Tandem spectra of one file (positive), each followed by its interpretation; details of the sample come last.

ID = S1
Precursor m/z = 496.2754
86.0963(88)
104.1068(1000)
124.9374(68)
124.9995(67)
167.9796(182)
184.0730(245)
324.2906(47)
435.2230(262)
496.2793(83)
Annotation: Fragments with one fitting formula: 104.1068 C5H14NO+, 86.0963 C5H12N+. Commonly read as 104.1068 (choline), though other structures fit. Formula: undetermined. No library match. Elutes at 403 s.

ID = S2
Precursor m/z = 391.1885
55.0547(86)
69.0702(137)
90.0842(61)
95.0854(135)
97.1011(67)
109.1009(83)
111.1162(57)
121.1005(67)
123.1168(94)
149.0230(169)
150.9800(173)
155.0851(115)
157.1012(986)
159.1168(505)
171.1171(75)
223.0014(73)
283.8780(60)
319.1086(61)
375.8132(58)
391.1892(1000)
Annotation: Fragments with one fitting formula: 159.1168 C12H15+, 157.1012 C12H13+, 155.0851 C12H11+, 123.1168 C9H15+, 109.1009 C8H13+, 97.1011 C7H13+, 95.0854 C7H11+, 69.0702 C5H9+. Formula: undetermined. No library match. Elutes at 462 s.

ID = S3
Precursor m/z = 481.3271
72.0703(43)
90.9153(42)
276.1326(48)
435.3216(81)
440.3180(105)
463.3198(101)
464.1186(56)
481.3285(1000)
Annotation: Ion formula probably C29H46NaO4+. This ion alone may not settle the call. Elutes at 472 s.

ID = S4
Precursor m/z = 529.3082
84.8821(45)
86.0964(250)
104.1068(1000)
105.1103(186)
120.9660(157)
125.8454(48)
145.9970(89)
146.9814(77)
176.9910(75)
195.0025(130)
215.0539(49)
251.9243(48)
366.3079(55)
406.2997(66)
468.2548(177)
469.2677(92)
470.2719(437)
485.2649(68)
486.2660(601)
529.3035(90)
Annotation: Ion formula probably C25H48NNaO7P+. What was isolated is the M+1 isotope of that ion. Elutes at 398 s.

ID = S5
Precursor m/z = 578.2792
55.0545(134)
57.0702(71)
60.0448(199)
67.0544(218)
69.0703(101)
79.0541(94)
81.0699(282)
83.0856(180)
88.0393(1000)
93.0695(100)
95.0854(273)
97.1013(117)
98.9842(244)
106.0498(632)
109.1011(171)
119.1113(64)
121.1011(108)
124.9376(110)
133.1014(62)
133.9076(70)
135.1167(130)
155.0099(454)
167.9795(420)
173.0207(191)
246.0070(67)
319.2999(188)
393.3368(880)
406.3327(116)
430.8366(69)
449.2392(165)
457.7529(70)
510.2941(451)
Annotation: Fragments with one fitting formula: 135.1167 C10H15+, 133.1014 C10H13+, 121.1011 C9H13+, 109.1011 C8H13+, 106.0498 C3H8NO3+, 97.1013 C7H13+, 95.0854 C7H11+, 93.0695 C7H9+, 88.0393 C3H6NO2+, 83.0856 C6H11+, 81.0699 C6H9+, 79.0541 C6H7+, 67.0544 C5H7+, 60.0448 C2H6NO+, 57.0702 C4H9+, 55.0545 C4H7+. Formula: undetermined. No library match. Elutes at 426 s.

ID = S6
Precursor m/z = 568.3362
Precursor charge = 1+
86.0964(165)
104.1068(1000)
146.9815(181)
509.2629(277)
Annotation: Tentatively the lipid LPC 20:3 (C28H52NO7P, [M+Na]+). Elutes at 381 s.
Fragment ions: m/z 509.2629 C25H43NaO7P+ loss of C3H9N; m/z 146.9815 C2H5NaO4P+; m/z 104.1068 C5H14NO+; m/z 86.0964 C5H12N+

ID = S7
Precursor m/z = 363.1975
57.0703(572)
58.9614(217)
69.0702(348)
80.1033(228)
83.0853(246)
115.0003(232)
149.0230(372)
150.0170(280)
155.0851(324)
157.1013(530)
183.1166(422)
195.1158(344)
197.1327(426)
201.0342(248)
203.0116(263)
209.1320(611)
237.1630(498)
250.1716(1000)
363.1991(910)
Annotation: Fragments with one fitting formula: 157.1013 C12H13+, 155.0851 C12H11+, 83.0853 C6H11+, 69.0702 C5H9+. Formula: undetermined. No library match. Elutes at 518 s.

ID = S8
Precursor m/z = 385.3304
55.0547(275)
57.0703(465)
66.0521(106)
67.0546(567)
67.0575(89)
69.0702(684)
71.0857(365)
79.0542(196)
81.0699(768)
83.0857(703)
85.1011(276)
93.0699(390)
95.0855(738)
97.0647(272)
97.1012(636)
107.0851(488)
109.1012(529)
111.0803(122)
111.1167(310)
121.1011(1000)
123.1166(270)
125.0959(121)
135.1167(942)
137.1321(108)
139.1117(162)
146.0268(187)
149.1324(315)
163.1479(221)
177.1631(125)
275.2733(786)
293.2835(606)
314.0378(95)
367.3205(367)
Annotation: Probably MG 20:1, C23H44O4, as [M+H]+. Elutes at 516 s.
Fragment ions: m/z 367.3205 C23H43O3+ loss of H2O; m/z 293.2835 C20H37O+ loss of C3H8O3; m/z 275.2733 C20H35+; m/z 177.1631 C13H21+; m/z 163.1479 C12H19+; m/z 149.1324 C11H17+; m/z 139.1117 C9H15O+; m/z 137.1321 C10H17+; m/z 135.1167 C10H15+; m/z 125.0959 C8H13O+; m/z 123.1166 C9H15+; m/z 121.1011 C9H13+; m/z 111.1167 C8H15+; m/z 111.0803 C7H11O+; m/z 109.1012 C8H13+; m/z 107.0851 C8H11+; m/z 97.1012 C7H13+; m/z 97.0647 C6H9O+; m/z 95.0855 C7H11+; m/z 93.0699 C7H9+; m/z 85.1011 C6H13+; m/z 83.0857 C6H11+; m/z 81.0699 C6H9+; m/z 79.0542 C6H7+; m/z 71.0857 C5H11+; m/z 69.0702 C5H9+; m/z 67.0546 C5H7+; m/z 57.0703 C4H9+; m/z 55.0547 C4H7+

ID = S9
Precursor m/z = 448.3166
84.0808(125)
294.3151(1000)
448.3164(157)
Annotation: Fragments with one fitting formula: 84.0808 C5H10N+. Candidate ion formulas, none certain: C25H42N3O4+ (score 0.72, explains 74%). The first would be C25H41N3O4 as [M+H]+. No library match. Elutes at 422 s.

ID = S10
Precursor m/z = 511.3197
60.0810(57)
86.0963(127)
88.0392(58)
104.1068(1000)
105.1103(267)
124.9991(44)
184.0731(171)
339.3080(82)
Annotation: Fragments with one fitting formula: 104.1068 C5H14NO+, 88.0392 C3H6NO2+, 86.0963 C5H12N+, 60.0810 C3H10N+. Commonly read as 104.1068 (choline), though other structures fit. Candidate ion formulas, none certain: C27H47N2O5S+ (score 0.23, explains 64%). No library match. Elutes at 431 s.

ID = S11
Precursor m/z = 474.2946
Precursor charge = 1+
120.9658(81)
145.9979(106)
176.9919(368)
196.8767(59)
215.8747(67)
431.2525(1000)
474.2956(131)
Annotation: Tentatively the lipid LPE O-17:1 (C22H46NO6P, [M+Na]+). Elutes at 400 s.
Fragment ions: m/z 474.2956 C22H46NNaO6P+ precursor; m/z 431.2525 C20H41NaO6P+ loss of C2H5N; m/z 176.9919 C3H7NaO5P+; m/z 145.9979 C2H6NNaO3P+

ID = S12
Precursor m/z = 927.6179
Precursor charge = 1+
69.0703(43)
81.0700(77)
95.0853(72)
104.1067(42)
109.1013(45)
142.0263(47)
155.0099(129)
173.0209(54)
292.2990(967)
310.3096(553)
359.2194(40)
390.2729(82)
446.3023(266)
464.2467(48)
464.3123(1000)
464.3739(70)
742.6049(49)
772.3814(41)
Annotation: Ion formula probably C46H93N2O12P2+. Elutes at 395 s.
Fragment ions: m/z 464.3739 C28H50NO4+; m/z 464.3123 C23H47NO6P+; m/z 464.2467 C25H40NO3P2+; m/z 446.3023 C23H45NO5P+; m/z 359.2194 C15H36O7P+; m/z 310.3096 C20H40NO+; m/z 292.2990 C20H38N+; m/z 173.0209 C3H10O6P+; m/z 155.0099 C3H8O5P+; m/z 142.0263 C2H9NO4P+; m/z 109.1013 C8H13+; m/z 104.1067 C5H14NO+; m/z 95.0853 C7H11+; m/z 81.0700 C6H9+; m/z 69.0703 C5H9+

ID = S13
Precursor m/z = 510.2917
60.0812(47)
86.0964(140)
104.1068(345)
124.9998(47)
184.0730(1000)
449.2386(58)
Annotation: Fragments with one fitting formula: 104.1068 C5H14NO+, 86.0964 C5H12N+. Commonly read as 104.1068 (choline), though other structures fit. Formula: undetermined. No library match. Elutes at 391 s.

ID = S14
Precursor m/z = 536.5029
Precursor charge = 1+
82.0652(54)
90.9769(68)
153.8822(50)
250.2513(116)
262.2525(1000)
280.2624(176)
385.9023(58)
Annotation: Tentatively the lipid Cer 34:2;O2 (C34H65NO3, [M+H]+). Elutes at 604 s.
Fragment ions: m/z 280.2624 C18H34NO+; m/z 262.2525 C18H32N+; m/z 82.0652 C5H8N+

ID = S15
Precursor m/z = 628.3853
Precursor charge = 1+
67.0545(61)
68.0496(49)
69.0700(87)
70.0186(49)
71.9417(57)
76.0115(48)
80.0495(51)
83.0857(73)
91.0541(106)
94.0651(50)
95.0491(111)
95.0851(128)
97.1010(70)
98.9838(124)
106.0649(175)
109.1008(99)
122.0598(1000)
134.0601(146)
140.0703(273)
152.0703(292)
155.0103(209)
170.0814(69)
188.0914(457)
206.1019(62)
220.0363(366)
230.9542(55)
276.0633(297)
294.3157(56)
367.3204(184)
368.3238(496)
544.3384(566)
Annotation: Ion C32H55N5NaO4S+, likely [M+Na]+ of C32H55N5O4S; structure open. This ion alone may not settle the call. Elutes at 408 s.
Fragment ions: m/z 368.3238 C19H43N3NaO2+; m/z 367.3204 C23H43O3+; m/z 294.3157 C20H40N+; m/z 206.1019 C7H13N5NaO+; m/z 170.0814 C8H12NO3+; m/z 152.0703 C8H10NO2+; m/z 140.0703 C7H10NO2+; m/z 134.0601 C8H8NO+; m/z 122.0598 C7H8NO+; m/z 109.1008 C8H13+; m/z 106.0649 C7H8N+; m/z 97.1010 C7H13+; m/z 95.0851 C7H11+; m/z 95.0491 C6H7O+; m/z 94.0651 C6H8N+; m/z 91.0541 C7H7+; m/z 83.0857 C6H11+; m/z 80.0495 C5H6N+; m/z 69.0700 C5H9+; m/z 68.0496 C4H6N+; m/z 67.0545 C5H7+

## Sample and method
Source given for the study: environmental samples
Instrument: Q Exactive
Preparation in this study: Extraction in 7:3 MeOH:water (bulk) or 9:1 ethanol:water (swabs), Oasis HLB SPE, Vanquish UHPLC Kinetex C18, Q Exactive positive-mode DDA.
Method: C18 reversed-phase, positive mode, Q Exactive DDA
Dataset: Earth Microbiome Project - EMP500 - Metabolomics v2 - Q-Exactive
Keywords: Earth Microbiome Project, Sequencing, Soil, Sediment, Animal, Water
